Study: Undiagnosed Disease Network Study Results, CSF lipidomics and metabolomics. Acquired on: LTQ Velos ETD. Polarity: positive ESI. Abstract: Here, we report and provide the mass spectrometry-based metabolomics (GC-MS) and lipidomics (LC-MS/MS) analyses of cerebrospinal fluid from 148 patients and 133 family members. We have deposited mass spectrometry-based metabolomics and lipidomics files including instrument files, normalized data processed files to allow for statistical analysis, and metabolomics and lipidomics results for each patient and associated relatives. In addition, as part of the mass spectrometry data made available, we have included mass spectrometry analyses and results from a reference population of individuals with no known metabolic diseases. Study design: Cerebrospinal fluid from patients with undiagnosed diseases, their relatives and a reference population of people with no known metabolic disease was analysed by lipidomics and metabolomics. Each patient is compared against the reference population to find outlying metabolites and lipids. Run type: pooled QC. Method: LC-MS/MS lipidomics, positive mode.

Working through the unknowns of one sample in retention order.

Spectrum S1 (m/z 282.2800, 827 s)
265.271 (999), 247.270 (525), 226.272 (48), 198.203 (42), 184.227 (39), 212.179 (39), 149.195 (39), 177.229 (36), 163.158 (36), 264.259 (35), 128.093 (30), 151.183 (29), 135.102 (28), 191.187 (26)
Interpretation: Ion formula C18H36NO+; adduct and structure open. A better scan would help confirm this. Much of the strong signal is not assigned to this ion.

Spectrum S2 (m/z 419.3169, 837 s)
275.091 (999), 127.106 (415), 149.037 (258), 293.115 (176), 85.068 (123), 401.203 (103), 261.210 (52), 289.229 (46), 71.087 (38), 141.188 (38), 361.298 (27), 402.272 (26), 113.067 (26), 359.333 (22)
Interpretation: Tentative composition C26H43O4+. A better scan would help confirm this. Much of the strong signal is not assigned to this ion.

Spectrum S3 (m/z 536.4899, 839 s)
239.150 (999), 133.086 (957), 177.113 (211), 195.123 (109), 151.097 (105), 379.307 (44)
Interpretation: Fragments with one fitting formula: 151.097 C6H15O4+, 133.086 C6H13O3+. Often a marker: 133.086 (polyethylene glycol unit); isomers are possible.

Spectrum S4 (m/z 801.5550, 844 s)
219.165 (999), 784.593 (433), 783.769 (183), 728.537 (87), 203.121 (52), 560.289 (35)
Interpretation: Tentative composition C48H73N4O6+. A better scan would help confirm this. Much of the strong signal is not assigned to this ion.

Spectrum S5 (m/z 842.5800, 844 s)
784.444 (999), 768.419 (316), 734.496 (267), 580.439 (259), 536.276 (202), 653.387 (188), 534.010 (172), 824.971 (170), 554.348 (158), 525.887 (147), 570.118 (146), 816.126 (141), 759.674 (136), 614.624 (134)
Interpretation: Tentative composition C50H76N5O6+. This ion alone may not settle the call.

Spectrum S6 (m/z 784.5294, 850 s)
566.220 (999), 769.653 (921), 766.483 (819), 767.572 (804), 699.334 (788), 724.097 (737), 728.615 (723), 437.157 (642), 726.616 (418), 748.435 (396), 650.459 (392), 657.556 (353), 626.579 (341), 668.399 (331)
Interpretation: Tentative composition C48H70N3O6+. This ion alone may not settle the call. Much of the strong signal is not assigned to this ion.

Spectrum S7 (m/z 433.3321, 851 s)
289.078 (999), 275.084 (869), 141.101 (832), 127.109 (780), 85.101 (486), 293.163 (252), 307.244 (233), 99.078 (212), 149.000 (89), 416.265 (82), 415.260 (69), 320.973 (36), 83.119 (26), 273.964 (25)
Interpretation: Tentative composition C27H45O4+. A better scan would help confirm this. Much of the strong signal is not assigned to this ion.

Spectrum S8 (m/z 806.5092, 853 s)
806.510 (999, C48H69N3NaO6+ precursor), 370.175 (241, C18H25N3NaO4+), 588.343 (167), 152.007 (64, C3H3N3NaO3+), 219.175 (50, C15H23O+), 241.157 (47, C15H22NaO+)
Interpretation: [M+Na]+ of C48H69N3O6; a weak lead is CC(C)Cc1cc(Cn2c(=O)n(Cc3cc(CC(C)C)c(O)c(C(C)(C)C)c3)c(=O)n(Cc3cc(CC(C)C)c(O)c(C(C)(C)C)c3)c2=O)cc(C(C)(C)C)c1O or something close to it. Class: Benzene and substituted derivatives.
Structure candidates for C48H69N3O6 [M+Na]+, most likely first: Irganox 3114, CC(C)(C)c1cc(Cn2c(=O)n(Cc3cc(C(C)(C)C)c(O)c(C(C)(C)C)c3)c(=O)n(Cc3cc(C(C)(C)C)c(O)c(C(C)(C)C)c3)c2=O)cc(C(C)(C)C)c1O, p=30%; CC(C)Cc1cc(Cn2c(=O)n(Cc3cc(CC(C)C)c(O)c(C(C)(C)C)c3)c(=O)n(Cc3cc(CC(C)C)c(O)c(C(C)(C)C)c3)c2=O)cc(C(C)(C)C)c1O, p=3%; not listed, p=67%

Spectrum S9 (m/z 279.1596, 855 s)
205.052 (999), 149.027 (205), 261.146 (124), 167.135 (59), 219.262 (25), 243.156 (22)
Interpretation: Ion formula C16H23O4+; adduct and structure open. A better scan would help confirm this. Much of the strong signal is not assigned to this ion.

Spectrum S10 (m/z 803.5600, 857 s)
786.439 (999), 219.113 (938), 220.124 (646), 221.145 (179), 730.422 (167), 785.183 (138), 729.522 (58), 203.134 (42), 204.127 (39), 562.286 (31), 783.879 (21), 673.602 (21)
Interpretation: Tentative composition C48H73N4O6+. What was isolated is the M+2 isotope of that ion.

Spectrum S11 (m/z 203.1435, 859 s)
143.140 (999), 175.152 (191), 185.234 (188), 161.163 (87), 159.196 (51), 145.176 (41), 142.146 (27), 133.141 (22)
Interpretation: Tentative composition C14H19O+. A better scan would help confirm this.

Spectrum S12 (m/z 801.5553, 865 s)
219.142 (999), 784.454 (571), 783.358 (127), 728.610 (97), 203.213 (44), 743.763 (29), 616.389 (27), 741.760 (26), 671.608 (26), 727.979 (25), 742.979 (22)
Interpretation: Tentative composition C48H73N4O6+. A better scan would help confirm this. Much of the strong signal is not assigned to this ion.

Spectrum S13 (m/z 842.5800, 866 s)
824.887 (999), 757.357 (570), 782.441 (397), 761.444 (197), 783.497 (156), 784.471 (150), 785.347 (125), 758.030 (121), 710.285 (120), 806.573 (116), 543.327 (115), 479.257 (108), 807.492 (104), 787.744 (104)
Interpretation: Tentative composition C50H76N5O6+. This ion alone may not settle the call.

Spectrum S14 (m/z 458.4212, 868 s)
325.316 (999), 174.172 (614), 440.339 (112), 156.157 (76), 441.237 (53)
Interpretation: Ion formula C27H56NO4+; adduct and structure open. A better scan would help confirm this.

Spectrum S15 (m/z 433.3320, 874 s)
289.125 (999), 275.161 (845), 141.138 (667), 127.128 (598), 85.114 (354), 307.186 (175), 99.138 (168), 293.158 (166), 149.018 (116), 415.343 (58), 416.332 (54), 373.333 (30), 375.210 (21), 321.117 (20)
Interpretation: Tentative composition C27H45O4+. A better scan would help confirm this. Much of the strong signal is not assigned to this ion.

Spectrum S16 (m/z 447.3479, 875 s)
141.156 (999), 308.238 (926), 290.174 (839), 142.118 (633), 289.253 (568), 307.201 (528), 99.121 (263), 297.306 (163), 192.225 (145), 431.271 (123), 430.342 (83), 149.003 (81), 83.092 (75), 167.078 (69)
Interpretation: Tentative composition C28H47O4+. Much of the strong signal is not assigned to this ion.

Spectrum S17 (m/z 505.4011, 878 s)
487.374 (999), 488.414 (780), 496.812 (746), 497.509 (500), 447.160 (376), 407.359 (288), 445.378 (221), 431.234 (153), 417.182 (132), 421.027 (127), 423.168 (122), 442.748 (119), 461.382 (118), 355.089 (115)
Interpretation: Tentative composition C30H53N2O4+. A better scan would help confirm this.

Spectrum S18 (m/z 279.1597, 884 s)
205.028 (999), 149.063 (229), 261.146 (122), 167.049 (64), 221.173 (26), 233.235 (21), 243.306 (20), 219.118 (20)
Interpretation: Ion formula C16H23O4+; adduct and structure open. A better scan would help confirm this. Much of the strong signal is not assigned to this ion.

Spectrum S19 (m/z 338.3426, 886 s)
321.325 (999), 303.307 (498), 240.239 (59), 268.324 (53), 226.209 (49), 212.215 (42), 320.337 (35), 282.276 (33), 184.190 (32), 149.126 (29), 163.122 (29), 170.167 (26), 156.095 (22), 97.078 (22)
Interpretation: Ion formula C22H44NO+; adduct and structure open. A better scan would help confirm this. Much of the strong signal is not assigned to this ion.

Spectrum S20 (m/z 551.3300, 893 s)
439.205 (999, C26H32O4P+), 383.143 (337, C22H24O4P+), 495.268 (180, C30H40O4P+), 440.209 (175), 384.146 (48), 327.079 (40), 496.271 (37)
Interpretation: Tentatively bis(2,4-ditert-butylphenyl) phenyl phosphate, CC(C)(C)c1ccc(OP(=O)(Oc2ccccc2)Oc2ccc(C(C)(C)C)cc2C(C)(C)C)c(C(C)(C)C)c1 (C34H47O4P, [M+H]+). Class: Organic phosphoric acids and derivatives.
Structure candidates for C34H47O4P [M+H]+, most likely first: bis(2,4-ditert-butylphenyl) phenyl phosphate, CC(C)(C)c1ccc(OP(=O)(Oc2ccccc2)Oc2ccc(C(C)(C)C)cc2C(C)(C)C)c(C(C)(C)C)c1, p=54%; not listed, p=46%

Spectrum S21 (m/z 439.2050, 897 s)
383.142 (999, C22H24O4P+), 327.079 (592, C18H16O4P+), 439.204 (574, C26H32O4P+ precursor)
Interpretation: Ion C26H32O4P+, likely [M+H]+ of C26H31O4P; structure open.
Structure candidates for C26H31O4P [M+H]+, most likely first: bis(4-tert-butylphenyl) phenyl phosphate, CC(C)(C)c1ccc(OP(=O)(Oc2ccccc2)Oc2ccc(C(C)(C)C)cc2)cc1, p=30%; bis(2-tert-butylphenyl) phenyl phosphate, CC(C)(C)c1ccccc1OP(=O)(Oc1ccccc1)Oc1ccccc1C(C)(C)C, p=12%; (2,4-ditert-butylphenyl) diphenyl phosphate, CC(C)(C)c1ccc(OP(=O)(Oc2ccccc2)Oc2ccccc2)c(C(C)(C)C)c1, p=3%; not listed, p=55%

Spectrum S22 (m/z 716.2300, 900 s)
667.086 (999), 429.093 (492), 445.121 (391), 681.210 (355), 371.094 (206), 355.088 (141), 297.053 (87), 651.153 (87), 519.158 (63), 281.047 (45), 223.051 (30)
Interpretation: Reads as siloxane background ion. A better scan would help confirm this.

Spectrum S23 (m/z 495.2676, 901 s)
439.205 (999, C26H32O4P+), 383.142 (800, C22H24O4P+), 327.079 (237, C18H16O4P+), 495.261 (82)
Interpretation: Tentatively tris(4-tert-butylphenyl) phosphate, CC(C)(C)c1ccc(OP(=O)(Oc2ccc(C(C)(C)C)cc2)Oc2ccc(C(C)(C)C)cc2)cc1 (C30H39O4P, [M+H]+). Class: Organic phosphoric acids and derivatives.
Structure candidates for C30H39O4P [M+H]+, most likely first: tris(4-tert-butylphenyl) phosphate, CC(C)(C)c1ccc(OP(=O)(Oc2ccc(C(C)(C)C)cc2)Oc2ccc(C(C)(C)C)cc2)cc1, p=53%; Tris(tert-butylphenyl) phosphate, CC(C)(C)c1ccccc1OP(=O)(Oc1ccccc1C(C)(C)C)Oc1ccccc1C(C)(C)C, p=9%; tris[4-(2-methylpropyl)phenyl] phosphate, CC(C)Cc1ccc(OP(=O)(Oc2ccc(CC(C)C)cc2)Oc2ccc(CC(C)C)cc2)cc1, p=6%; not listed, p=32%

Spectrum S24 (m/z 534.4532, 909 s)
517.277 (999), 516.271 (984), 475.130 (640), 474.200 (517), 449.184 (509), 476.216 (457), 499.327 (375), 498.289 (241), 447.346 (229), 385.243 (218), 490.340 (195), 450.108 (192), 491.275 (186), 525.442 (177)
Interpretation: Tentative composition C33H60NO4+. Much of the strong signal is not assigned to this ion.

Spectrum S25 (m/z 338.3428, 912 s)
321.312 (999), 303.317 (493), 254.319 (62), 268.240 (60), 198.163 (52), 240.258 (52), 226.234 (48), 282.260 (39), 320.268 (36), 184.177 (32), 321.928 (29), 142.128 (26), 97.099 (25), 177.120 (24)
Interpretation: Ion formula C22H44NO+; adduct and structure open. A better scan would help confirm this.

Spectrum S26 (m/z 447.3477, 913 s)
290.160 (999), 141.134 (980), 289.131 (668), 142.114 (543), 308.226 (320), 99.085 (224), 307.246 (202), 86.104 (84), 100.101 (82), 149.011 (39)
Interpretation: Ion formula C28H47O4+; adduct and structure open. A better scan would help confirm this. Much of the strong signal is not assigned to this ion.

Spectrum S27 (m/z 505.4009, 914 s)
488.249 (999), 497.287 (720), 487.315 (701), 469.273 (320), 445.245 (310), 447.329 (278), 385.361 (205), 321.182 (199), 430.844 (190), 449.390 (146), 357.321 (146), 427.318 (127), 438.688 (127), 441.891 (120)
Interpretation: Tentative composition C30H53N2O4+. A better scan would help confirm this. Much of the strong signal is not assigned to this ion.

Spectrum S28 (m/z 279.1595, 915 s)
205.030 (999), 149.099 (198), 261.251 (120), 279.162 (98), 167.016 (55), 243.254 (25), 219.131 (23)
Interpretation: Ion formula C16H23O4+; adduct and structure open. A better scan would help confirm this. Much of the strong signal is not assigned to this ion.

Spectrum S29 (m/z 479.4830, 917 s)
109.101 (999, C8H13+), 111.117 (745, C8H15+), 123.117 (720, C9H15+), 97.101 (673, C7H13+), 151.149 (639, C11H19+), 137.133 (479, C10H17+), 95.086 (444, C7H11+), 125.133 (309, C9H17+), 165.164 (231, C12H21+), 191.180 (167, C14H23+), 127.112 (159, C8H15O+), 193.196 (141, C14H25+), 149.133 (136, C11H17+), 179.180 (127, C13H23+)
Interpretation: Tentative composition C32H63O2+. A better scan would help confirm this.
